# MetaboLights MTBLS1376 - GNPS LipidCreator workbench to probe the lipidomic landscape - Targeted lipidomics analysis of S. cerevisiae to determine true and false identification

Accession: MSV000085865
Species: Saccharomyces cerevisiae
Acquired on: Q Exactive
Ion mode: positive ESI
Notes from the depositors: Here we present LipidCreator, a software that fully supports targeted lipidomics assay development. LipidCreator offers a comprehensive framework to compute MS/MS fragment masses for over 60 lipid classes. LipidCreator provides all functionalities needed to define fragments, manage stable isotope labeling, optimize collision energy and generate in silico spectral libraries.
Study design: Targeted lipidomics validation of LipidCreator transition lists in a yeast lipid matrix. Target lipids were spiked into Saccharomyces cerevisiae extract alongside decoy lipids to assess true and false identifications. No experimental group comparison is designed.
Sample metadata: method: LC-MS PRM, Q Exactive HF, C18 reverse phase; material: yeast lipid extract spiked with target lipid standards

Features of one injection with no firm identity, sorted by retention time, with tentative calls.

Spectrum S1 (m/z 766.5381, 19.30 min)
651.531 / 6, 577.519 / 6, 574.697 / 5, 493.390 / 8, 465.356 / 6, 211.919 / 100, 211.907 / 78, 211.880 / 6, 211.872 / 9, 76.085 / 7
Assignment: Best ion formula, uncertain: C43H77NO8P+. Some main peaks are unassigned, so the spectrum may be mixed.

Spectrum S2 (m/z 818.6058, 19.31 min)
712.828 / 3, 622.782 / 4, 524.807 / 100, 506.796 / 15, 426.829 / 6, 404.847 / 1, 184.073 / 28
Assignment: Best ion formula, uncertain: C48H85NO7P+. The call may need more than this one scan. Some main peaks are unassigned, so the spectrum may be mixed.

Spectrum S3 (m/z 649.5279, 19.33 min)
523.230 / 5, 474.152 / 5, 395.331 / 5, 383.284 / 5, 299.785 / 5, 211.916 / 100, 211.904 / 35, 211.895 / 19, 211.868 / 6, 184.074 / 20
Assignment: Best ion formula, uncertain: C35H74N2O6P+. Some main peaks are unassigned, so the spectrum may be mixed.

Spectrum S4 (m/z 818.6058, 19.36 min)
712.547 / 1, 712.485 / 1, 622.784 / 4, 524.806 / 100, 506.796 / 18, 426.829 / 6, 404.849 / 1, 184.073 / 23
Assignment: Best ion formula, uncertain: C48H85NO7P+. The call may need more than this one scan. Some main peaks are unassigned, so the spectrum may be mixed.

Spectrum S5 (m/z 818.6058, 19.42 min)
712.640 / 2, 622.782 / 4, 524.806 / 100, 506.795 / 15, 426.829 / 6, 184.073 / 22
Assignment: Best ion formula, uncertain: C48H85NO7P+. The call may need more than this one scan. Some main peaks are unassigned, so the spectrum may be mixed.

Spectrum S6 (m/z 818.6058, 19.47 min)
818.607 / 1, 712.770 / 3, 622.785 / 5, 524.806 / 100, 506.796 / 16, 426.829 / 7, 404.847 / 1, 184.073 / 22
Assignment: Best ion formula, uncertain: C48H85NO7P+. The call may need more than this one scan. Some main peaks are unassigned, so the spectrum may be mixed.

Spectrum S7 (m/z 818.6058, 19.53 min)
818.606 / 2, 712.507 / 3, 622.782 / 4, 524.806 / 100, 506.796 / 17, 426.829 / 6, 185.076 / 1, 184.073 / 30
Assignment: Best ion formula, uncertain: C48H85NO7P+. The call may need more than this one scan. Some main peaks are unassigned, so the spectrum may be mixed.

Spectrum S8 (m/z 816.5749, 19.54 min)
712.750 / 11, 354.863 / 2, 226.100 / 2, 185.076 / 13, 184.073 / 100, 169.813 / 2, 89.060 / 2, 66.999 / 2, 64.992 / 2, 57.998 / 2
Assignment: A weak lead: PC 36:3;O2, C44H82NO10P, [M+H]+. (p = 0.69)

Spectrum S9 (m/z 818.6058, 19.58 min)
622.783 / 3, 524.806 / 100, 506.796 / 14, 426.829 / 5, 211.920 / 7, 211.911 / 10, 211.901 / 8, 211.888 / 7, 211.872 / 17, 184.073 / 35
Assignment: Best ion formula, uncertain: C48H85NO7P+. The call may need more than this one scan. Some main peaks are unassigned, so the spectrum may be mixed.

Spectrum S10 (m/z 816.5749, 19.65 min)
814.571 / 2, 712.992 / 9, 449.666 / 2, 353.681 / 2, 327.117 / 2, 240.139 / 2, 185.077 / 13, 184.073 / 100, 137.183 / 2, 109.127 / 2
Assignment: A weak lead: PC 36:3;O2, C44H82NO10P, [M+H]+. (p = 0.64)

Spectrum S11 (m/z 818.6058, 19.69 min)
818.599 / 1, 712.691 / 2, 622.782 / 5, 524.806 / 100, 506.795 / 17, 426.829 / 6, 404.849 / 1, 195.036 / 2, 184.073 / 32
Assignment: Best ion formula, uncertain: C48H85NO7P+. The call may need more than this one scan. Some main peaks are unassigned, so the spectrum may be mixed.

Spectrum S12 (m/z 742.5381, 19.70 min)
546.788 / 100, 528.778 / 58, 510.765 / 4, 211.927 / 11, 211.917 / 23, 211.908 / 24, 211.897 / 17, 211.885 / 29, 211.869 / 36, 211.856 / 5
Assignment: Best ion formula, uncertain: C41H77NO8P+. A better scan would help confirm this. Some main peaks are unassigned, so the spectrum may be mixed.

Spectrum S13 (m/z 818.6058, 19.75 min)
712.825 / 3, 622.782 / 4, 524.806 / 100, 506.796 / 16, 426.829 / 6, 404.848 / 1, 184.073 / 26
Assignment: Best ion formula, uncertain: C48H85NO7P+. The call may need more than this one scan. Some main peaks are unassigned, so the spectrum may be mixed.

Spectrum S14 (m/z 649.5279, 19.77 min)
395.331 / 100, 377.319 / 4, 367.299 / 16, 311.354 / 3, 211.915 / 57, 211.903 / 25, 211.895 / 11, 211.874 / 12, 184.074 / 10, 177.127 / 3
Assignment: Best ion formula, uncertain: C35H74N2O6P+. A better scan would help confirm this.

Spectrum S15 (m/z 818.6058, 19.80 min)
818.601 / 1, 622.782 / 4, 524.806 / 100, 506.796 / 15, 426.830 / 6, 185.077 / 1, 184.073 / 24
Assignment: Best ion formula, uncertain: C48H85NO7P+. The call may need more than this one scan. Some main peaks are unassigned, so the spectrum may be mixed.

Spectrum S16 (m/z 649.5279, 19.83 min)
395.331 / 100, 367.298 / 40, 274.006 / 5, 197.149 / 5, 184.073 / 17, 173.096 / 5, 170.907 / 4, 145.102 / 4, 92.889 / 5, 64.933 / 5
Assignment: Best ion formula, uncertain: C35H74N2O6P+.

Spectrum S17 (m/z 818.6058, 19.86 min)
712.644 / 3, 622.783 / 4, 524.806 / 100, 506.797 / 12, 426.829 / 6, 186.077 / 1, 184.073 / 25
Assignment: Best ion formula, uncertain: C48H85NO7P+. The call may need more than this one scan. Some main peaks are unassigned, so the spectrum may be mixed.

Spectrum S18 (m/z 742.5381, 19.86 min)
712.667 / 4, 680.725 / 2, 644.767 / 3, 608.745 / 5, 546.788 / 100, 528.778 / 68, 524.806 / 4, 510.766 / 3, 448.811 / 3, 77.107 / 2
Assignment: Best ion formula, uncertain: C41H77NO8P+. The call may need more than this one scan. Some main peaks are unassigned, so the spectrum may be mixed.

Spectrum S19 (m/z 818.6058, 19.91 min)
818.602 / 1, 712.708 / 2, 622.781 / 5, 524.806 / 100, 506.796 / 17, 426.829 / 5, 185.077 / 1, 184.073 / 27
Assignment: Best ion formula, uncertain: C48H85NO7P+. The call may need more than this one scan. Some main peaks are unassigned, so the spectrum may be mixed.

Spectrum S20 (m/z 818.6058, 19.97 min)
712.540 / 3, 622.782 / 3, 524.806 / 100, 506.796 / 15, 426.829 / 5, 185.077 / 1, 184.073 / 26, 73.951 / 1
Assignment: Best ion formula, uncertain: C48H85NO7P+. The call may need more than this one scan. Some main peaks are unassigned, so the spectrum may be mixed.

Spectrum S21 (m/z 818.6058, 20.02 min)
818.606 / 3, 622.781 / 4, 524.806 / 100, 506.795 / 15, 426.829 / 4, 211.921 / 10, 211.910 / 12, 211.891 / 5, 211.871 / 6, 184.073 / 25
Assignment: Best ion formula, uncertain: C48H85NO7P+. The call may need more than this one scan. Some main peaks are unassigned, so the spectrum may be mixed.

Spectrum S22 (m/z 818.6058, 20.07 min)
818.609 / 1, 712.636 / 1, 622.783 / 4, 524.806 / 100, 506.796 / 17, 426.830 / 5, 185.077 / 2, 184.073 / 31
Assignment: Best ion formula, uncertain: C48H85NO7P+. The call may need more than this one scan. Some main peaks are unassigned, so the spectrum may be mixed.

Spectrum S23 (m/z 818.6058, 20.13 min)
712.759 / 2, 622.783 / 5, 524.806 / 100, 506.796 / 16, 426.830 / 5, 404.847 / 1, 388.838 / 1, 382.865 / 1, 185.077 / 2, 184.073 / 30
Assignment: Best ion formula, uncertain: C48H85NO7P+. The call may need more than this one scan. Some main peaks are unassigned, so the spectrum may be mixed.

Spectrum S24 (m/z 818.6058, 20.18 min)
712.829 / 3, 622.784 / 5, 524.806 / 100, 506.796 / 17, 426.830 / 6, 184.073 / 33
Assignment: Best ion formula, uncertain: C48H85NO7P+. The call may need more than this one scan. Some main peaks are unassigned, so the spectrum may be mixed.

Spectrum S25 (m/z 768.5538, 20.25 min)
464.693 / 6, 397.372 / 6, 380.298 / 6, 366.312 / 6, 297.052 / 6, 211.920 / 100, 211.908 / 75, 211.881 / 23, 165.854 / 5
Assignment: Best ion formula, uncertain: C43H79NO8P+. A better scan would help confirm this. Some main peaks are unassigned, so the spectrum may be mixed.

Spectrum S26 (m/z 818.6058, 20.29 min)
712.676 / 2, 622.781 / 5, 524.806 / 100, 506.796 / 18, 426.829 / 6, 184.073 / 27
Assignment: Best ion formula, uncertain: C48H85NO7P+. The call may need more than this one scan. Some main peaks are unassigned, so the spectrum may be mixed.

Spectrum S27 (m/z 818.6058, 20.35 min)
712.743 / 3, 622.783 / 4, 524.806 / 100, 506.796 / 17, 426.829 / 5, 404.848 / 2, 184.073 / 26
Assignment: Best ion formula, uncertain: C48H85NO7P+. The call may need more than this one scan. Some main peaks are unassigned, so the spectrum may be mixed.

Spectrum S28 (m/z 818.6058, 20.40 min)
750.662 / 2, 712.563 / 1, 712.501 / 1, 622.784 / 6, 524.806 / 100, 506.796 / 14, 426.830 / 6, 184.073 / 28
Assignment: Best ion formula, uncertain: C48H85NO7P+. The call may need more than this one scan. Some main peaks are unassigned, so the spectrum may be mixed.

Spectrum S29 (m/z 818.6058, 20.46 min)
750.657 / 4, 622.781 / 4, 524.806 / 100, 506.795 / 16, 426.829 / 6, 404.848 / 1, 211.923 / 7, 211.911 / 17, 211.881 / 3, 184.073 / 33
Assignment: Best ion formula, uncertain: C48H85NO7P+. The call may need more than this one scan. Some main peaks are unassigned, so the spectrum may be mixed.

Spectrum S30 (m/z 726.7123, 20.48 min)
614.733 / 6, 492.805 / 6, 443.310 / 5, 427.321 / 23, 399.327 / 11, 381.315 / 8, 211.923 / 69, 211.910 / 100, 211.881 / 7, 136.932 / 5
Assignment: Best ion formula, uncertain: C49H92NO2+. Some main peaks are unassigned, so the spectrum may be mixed.

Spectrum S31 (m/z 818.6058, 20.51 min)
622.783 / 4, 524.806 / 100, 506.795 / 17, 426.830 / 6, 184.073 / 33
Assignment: Best ion formula, uncertain: C48H85NO7P+. The call may need more than this one scan. Some main peaks are unassigned, so the spectrum may be mixed.

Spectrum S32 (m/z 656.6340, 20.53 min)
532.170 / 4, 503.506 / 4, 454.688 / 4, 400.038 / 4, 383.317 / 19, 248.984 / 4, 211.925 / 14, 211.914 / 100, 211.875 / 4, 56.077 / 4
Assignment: Reads as inorganic or metal-containing ion. (p = 0.65)

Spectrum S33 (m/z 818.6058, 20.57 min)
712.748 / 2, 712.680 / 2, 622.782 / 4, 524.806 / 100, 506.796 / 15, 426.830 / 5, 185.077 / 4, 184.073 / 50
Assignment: Best ion formula, uncertain: C48H85NO7P+. The call may need more than this one scan. Some main peaks are unassigned, so the spectrum may be mixed.

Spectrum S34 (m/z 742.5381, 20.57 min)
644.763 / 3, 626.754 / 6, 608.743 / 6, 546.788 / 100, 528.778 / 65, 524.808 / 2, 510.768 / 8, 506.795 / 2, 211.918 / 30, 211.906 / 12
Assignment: Best ion formula, uncertain: C41H77NO8P+. The call may need more than this one scan. Some main peaks are unassigned, so the spectrum may be mixed.
